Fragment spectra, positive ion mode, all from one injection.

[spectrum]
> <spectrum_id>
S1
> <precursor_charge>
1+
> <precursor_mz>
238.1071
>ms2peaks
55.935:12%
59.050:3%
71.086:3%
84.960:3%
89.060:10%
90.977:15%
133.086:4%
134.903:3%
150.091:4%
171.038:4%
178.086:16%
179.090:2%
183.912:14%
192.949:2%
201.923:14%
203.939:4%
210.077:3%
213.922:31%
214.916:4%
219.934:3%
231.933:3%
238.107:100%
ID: Losses from the precursor: C2H4 to 210.077, C2H4O2 to 178.086. RT = 109 s

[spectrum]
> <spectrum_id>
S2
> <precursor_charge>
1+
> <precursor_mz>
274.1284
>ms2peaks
84.960:10%
87.044:9% <C4H7O2+>
138.055:36% <C7H8NO2+>
154.086:25% <C8H12NO2+>
176.939:3%
178.086:9% <C10H12NO2+>
186.922:4%
196.097:45% <C10H14NO3+>
200.091:16% <C9H14NO4+>
204.933:8%
206.081:4% <C11H12NO3+>
210.950:3%
224.092:100% <C11H14NO4+>
225.096:13%
228.123:10% <C11H18NO4+>
232.928:29%
242.102:90% <C11H16NO5+>
243.105:16%
250.940:15%
274.129:10% <C12H20NO6+ precursor>
ID: C12H20NO6+; most likely C12H19NO6 as [M+H]+. No structure assigned. RT = 110 s

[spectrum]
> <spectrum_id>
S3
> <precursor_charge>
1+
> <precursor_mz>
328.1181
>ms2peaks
89.060:23%
98.984:6%
103.039:10% <C4H7O3+>
205.048:6%
208.883:14%
226.893:28%
236.878:9%
238.086:84% <C15H12NO2+>
239.089:12%
254.888:6%
264.873:49%
282.076:45% <C16H12NO4+>
282.882:11%
283.079:7%
284.128:8% <C17H18NO3+>
310.106:100% <C18H16NO4+>
311.110:14%
328.119:63% <C18H18NO5+ precursor>
ID: C18H18NO5+; most likely C18H17NO5 as [M+H]+. No structure assigned. RT = 117 s

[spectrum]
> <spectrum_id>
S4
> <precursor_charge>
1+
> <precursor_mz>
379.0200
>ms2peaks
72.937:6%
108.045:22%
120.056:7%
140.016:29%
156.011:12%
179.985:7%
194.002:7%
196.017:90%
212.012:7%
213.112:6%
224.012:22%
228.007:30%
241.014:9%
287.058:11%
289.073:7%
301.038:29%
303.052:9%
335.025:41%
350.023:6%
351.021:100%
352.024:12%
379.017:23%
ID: Likely iron adduct ion: FeC11H17NO10+. RT = 123 s

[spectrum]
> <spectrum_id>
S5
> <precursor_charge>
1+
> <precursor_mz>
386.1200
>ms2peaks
137.021:6% <C5H6NaO3+>
164.107:4% <C10H14NO+>
188.107:5% <C12H14NO+>
191.032:8% <C8H8NaO4+>
207.027:22% <C8H8NaO5+>
210.089:100% <C12H13NNaO+>
211.093:16%
228.100:67% <C12H15NNaO2+>
229.104:8%
296.089:5% <C15H15NNaO4+>
324.121:9% <C17H19NNaO4+>
342.131:7% <C17H21NNaO5+>
368.112:16% <C18H19NNaO6+>
369.113:5%
386.122:26% <C18H21NNaO7+ precursor>
ID: C18H21NNaO7+; most likely C18H21NO7 as [M+Na]+. No structure assigned. RT = 123 s

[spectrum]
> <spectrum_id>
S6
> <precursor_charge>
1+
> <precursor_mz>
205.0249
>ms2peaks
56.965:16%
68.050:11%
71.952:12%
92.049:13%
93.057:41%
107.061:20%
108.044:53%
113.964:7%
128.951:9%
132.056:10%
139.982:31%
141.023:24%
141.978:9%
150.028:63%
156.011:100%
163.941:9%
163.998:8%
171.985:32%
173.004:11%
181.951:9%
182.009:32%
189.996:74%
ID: Unknown. RT = 127 s

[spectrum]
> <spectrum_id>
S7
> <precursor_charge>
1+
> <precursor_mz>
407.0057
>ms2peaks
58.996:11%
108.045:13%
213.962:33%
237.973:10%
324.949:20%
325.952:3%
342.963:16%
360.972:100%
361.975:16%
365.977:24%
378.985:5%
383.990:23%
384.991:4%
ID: Reads as inorganic or metal-containing ion. RT = 127 s

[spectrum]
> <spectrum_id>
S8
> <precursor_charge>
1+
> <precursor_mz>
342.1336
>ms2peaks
58.066:24% <C3H8N+>
116.015:5%
252.102:24% <C16H14NO2+>
270.113:23% <C16H16NO3+>
298.143:100% <C16H21NNaO3+>
299.146:21%
342.133:18% <C17H21NNaO5+ precursor>
ID: Ion formula probably C17H21NNaO5+. Another ion of the same compound would help confirm this. RT = 132 s

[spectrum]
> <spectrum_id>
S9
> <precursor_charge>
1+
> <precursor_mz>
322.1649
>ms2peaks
191.094:10% <C11H13NO2+•>
206.118:100% <C12H16NO2+>
207.121:15%
322.165:4% <C17H24NO5+ precursor>
ID: Ion formula probably C17H24NO5+. RT = 136 s

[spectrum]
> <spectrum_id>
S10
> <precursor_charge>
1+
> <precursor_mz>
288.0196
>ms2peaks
68.050:6% <C4H6N+>
92.049:18% <C6H6N+>
108.044:44% <C6H6NO+>
109.048:4%
132.014:4%
156.011:100% <C6H6NO2S+>
157.015:11%
158.007:20%
ID: [M+H]+ of C10H10ClN3O3S; best candidate, uncertain: Cc1onc(NS(=O)(=O)c2ccc(N)cc2)c1Cl. RT = 143 s.
Chance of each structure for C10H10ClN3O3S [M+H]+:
  Cc1onc(NS(=O)(=O)c2ccc(N)cc2)c1Cl 0.67
  none of these 0.33

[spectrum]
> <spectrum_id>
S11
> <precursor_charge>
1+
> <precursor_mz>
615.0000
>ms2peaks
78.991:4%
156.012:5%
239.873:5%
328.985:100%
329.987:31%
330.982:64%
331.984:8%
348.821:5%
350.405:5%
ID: Reads as inorganic or metal-containing ion. RT = 145 s

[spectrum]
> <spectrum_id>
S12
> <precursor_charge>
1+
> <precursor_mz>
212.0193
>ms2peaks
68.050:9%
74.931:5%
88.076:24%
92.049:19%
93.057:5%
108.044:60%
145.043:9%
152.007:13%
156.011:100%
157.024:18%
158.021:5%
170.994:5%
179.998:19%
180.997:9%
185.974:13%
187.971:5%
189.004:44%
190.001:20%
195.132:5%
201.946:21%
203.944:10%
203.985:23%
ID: Likely iron adduct ion: FeC8H14NS+. RT = 146 s

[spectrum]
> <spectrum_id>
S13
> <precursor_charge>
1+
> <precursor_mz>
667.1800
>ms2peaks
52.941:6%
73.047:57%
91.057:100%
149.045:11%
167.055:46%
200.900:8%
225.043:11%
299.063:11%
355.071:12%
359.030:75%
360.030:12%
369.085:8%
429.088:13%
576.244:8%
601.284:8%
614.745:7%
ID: Reads as siloxane background ion. RT = 149 s

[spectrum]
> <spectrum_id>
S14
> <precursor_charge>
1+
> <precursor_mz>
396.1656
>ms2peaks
152.107:9% <C9H14NO+>
176.107:16% <C11H14NO+>
178.086:29% <C10H12NO2+>
186.091:31% <C12H12NO+>
204.102:50% <C12H14NO2+>
205.108:11%
222.113:32% <C12H16NO3+>
228.102:13% <C14H14NO2+>
250.107:33% <C13H16NO4+>
256.097:15%
272.091:10% <C12H16O7+•>
300.086:29% <C16H14NO5+>
304.117:10% <C16H18NO5+>
318.097:13% <C16H16NO6+>
332.112:17% <C17H18NO6+>
332.149:9% <C18H22NO5+>
334.165:11% <C18H24NO5+>
346.128:15% <C18H20NO6+>
350.160:37% <C18H24NO6+>
368.171:100% <C18H26NO7+>
369.174:22%
396.166:17% <C19H26NO8+ precursor>
ID: C19H26NO8+; most likely C19H25NO8 as [M+H]+. No structure assigned. RT = 166 s

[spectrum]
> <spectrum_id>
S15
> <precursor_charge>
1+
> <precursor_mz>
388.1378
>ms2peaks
63.967:4%
89.060:18% <C4H9O2+>
99.980:4%
133.086:8% <C6H13O3+>
140.068:100% <C5H11NNaO2+>
276.150:6%
282.073:46% <C14H13NNaO4+>
356.112:45% <C17H19NNaO6+>
357.113:7%
388.138:45% <C18H23NNaO7+ precursor>
ID: C18H23NNaO7+; most likely C18H23NO7 as [M+Na]+. No structure assigned. Another ion of the same compound would help confirm this. RT = 166 s

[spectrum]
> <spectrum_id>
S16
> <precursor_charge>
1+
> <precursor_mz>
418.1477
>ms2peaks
71.086:3%
90.977:19%
150.091:4%
160.113:3%
188.107:5% <C12H14NO+>
204.102:12% <C12H14NO2+>
220.935:4%
222.113:13% <C12H16NO3+>
236.128:5% <C13H18NO3+>
248.901:4%
250.107:12% <C13H16NO4+>
272.089:100% <C13H15NNaO4+>
273.092:14%
282.905:6%
400.137:57% <C19H23NNaO7+>
401.141:17%
418.148:22% <C19H25NNaO8+ precursor>
ID: C19H25NNaO8+; most likely C19H25NO8 as [M+Na]+. No structure assigned. Another ion of the same compound would help confirm this. RT = 167 s

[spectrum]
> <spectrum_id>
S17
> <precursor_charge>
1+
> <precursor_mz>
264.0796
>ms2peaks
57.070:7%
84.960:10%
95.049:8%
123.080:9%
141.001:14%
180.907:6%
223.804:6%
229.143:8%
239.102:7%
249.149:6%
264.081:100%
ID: The ion is C12H14N3O2S+. This scan alone may not settle the call. RT = 169 s

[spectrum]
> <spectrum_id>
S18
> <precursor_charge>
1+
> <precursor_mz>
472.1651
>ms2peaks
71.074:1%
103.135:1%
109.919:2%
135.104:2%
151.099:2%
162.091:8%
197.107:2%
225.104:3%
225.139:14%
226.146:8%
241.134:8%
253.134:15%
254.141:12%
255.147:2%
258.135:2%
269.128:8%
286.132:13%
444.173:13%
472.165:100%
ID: Candidate ion formulas, none certain: C30H22N3O3+ (85% of fragment height). RT = 171 s

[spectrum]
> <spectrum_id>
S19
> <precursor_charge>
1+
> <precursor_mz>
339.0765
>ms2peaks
58.066:7% <C3H8N+>
93.034:1% <C6H5O+>
120.044:5% <C7H6NO+>
126.066:2% <C5H8N3O+>
127.050:2% <C5H7N2O2+>
136.039:8% <C7H6NO2+>
148.050:6% <C7H6N3O+>
150.055:1%
154.061:16% <C6H8N3O2+>
155.069:28% <C6H9N3O2+•>
156.077:33% <C6H10N3O2+>
157.049:1% <C7H9O4+>
170.056:3% <C6H8N3O3+>
184.006:16% <C7H6NO3S+>
198.022:2% <C8H8NO3S+>
201.053:3% <C10H7N3O2+•>
218.024:2% <C6H8N3O4S+>
273.098:10% <C13H13N4O3+>
296.125:4%
306.148:11%
307.152:4%
339.076:100% <C13H15N4O5S+ precursor>
ID: [M+H]+ of C13H14N4O5S; a weak lead is COc1cc(NS(=O)(=O)c2ccc(NC=O)cc2)nc(OC)n1 or something close to it. Class: Benzene and substituted derivatives. RT = 180 s.
Chance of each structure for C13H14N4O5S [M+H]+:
  COc1cc(NS(=O)(=O)c2ccc(NC=O)cc2)nc(OC)n1 0.41
  COc1cc(OC)nc(NS(=O)(=O)c2ccc(NC=O)cc2)n1 (in silico) 0.08
  none of these 0.51

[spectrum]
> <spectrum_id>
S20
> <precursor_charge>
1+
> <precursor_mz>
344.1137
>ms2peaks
89.060:5% <C4H9O2+>
133.086:3%
232.928:5%
298.071:17% <C16H12NO5+>
316.081:100% <C16H14NO6+>
317.084:25%
ID: C18H18NO6+; most likely C18H17NO6 as [M+H]+. No structure assigned. RT = 180 s

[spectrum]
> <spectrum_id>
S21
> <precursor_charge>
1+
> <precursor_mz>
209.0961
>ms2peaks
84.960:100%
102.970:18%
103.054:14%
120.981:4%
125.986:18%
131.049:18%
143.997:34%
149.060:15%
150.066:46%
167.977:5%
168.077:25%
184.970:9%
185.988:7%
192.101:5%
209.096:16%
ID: Likely calcium adduct ion: CaC9H17N2O+. RT = 182 s

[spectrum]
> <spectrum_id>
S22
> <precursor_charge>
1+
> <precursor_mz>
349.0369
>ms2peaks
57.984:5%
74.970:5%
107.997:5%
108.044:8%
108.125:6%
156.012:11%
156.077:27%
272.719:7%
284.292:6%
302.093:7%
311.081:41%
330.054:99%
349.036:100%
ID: Ion formula probably C12H14KN4O4S+. Much of the strong signal is not assigned to this ion. RT = 184 s

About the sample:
Acquired on: Q Exactive
Preparation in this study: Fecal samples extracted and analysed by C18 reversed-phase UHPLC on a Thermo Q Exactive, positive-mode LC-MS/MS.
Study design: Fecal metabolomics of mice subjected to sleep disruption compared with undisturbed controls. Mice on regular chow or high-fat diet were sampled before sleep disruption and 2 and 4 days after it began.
Material: standard mix
Run type: standard
Project: ONR MouseStudy
MassIVE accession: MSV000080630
